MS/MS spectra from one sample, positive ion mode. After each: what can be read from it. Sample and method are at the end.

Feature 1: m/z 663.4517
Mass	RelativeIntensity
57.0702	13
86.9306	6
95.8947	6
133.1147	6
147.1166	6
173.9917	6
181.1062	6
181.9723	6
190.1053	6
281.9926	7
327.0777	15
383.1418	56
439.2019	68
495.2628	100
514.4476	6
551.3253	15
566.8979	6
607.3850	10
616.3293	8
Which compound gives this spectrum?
Composition C42H64O4P+; not identified further. Class: Organic phosphoric acids and derivatives. A better scan would help confirm this. RT = 623 s.
Assigned peaks: 57.0702 = C4H9+; 147.1166 = C11H15+; 327.0777 = C18H16O4P+; 383.1418 = C22H24O4P+; 439.2019 = C26H32O4P+

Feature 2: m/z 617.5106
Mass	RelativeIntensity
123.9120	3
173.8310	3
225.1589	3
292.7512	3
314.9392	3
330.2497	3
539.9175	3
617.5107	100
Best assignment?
Likely inorganic or metal-containing ion. RT = 677 s

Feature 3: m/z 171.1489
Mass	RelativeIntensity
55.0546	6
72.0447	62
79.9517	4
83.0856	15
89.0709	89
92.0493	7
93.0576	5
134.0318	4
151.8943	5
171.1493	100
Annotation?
C9H19N2O+; most likely C9H18N2O as [M+H]+. No structure assigned. RT = 702 s.
Assigned peaks: 55.0546 = C4H7+; 72.0447 = C3H6NO+ (loss of C6H13N); 83.0856 = C6H11+ (loss of C3H8N2O); 89.0709 = C3H9N2O+ (loss of C6H10); 92.0493 = C6H6N+ (loss of C3H13NO); 171.1493 = C9H19N2O+ (precursor)
Possible structures for C9H18N2O [M+H]+ (probability): 3-Cyclohexyl-1,1-dimethylurea, CN(C)C(=O)NC1CCCCC1 0.28; none of these 0.72

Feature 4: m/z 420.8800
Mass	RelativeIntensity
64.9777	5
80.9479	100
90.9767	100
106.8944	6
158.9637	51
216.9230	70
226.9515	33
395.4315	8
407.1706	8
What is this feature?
Likely inorganic or metal-containing ion. RT = 707 s

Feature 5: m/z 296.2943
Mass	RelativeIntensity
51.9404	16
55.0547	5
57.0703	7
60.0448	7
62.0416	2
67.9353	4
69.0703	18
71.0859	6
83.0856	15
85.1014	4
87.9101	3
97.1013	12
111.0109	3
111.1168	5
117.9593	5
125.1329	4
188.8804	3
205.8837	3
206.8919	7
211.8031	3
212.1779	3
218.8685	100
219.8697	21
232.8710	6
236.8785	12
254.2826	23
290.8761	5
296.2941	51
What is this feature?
Composition C19H38NO+; not identified further. A better scan would help confirm this. Much of the strong signal is not assigned to this ion. RT = 711 s

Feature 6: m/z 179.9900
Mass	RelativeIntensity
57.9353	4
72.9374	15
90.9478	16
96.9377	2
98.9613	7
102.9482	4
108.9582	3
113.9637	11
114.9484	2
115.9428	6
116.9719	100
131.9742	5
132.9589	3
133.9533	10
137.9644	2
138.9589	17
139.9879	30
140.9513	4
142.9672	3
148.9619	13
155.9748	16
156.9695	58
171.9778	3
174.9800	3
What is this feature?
Likely inorganic or metal-containing ion. RT = 712 s

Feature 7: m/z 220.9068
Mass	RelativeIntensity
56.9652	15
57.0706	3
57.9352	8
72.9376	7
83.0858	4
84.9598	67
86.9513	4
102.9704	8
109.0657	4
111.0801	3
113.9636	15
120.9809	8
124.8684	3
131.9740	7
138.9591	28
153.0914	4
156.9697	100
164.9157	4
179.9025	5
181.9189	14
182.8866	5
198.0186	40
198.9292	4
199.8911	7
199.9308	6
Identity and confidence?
Likely inorganic or metal-containing ion. RT = 721 s

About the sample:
Organism: Mus musculus
Mass spectrometer: Q Exactive
Preparation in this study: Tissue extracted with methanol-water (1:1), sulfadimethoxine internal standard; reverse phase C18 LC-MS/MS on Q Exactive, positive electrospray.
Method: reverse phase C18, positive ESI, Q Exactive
Material: ileum
Extract: methanol-water (1:1)
Data set: ABX 3D Mouse Plates 1-16
Tags: 3DMouse
Repository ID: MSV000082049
